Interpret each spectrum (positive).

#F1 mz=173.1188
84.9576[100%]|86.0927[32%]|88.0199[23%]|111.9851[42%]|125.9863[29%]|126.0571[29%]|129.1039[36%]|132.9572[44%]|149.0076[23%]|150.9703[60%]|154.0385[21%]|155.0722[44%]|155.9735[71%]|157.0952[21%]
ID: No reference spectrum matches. No formula scored well. Observed at 0.8 min.

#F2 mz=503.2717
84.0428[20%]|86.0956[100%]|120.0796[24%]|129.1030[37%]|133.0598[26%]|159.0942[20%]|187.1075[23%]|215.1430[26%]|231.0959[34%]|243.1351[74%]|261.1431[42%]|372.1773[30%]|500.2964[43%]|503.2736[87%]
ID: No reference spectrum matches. No formula scored well. Small ions: 120.0796 C8H10N+, 86.0956 C5H12N+. Observed at 2.5 min.

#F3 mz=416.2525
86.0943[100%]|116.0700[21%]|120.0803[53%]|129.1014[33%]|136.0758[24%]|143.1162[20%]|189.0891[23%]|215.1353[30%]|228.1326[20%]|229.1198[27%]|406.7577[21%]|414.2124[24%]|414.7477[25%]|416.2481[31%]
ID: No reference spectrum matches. No formula scored well. Small ions: 136.0758 C8H10NO+, 120.0803 C8H10N+, 116.0700 C5H10NO2+. Observed at 2.8 min.

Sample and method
Sample origin: Mus musculus
Instrument: maXis
Study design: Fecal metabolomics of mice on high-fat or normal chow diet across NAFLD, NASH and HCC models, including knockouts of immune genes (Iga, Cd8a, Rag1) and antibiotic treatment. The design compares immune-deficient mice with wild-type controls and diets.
This injection: treatment: high-fat diet; time: 6 months; health: NASH, obesity, no IgA; extract: ethanol-water (9:1); material: feces; method: reverse phase C18, ESI positive, maXis Impact HD; genotype: Iga knockout; antibiotics: none; strain: C57Bl/6
Dataset: Steatohepatitis progresses to cancer via immunosuppression of HCC directed CD8+ T cells
Accession: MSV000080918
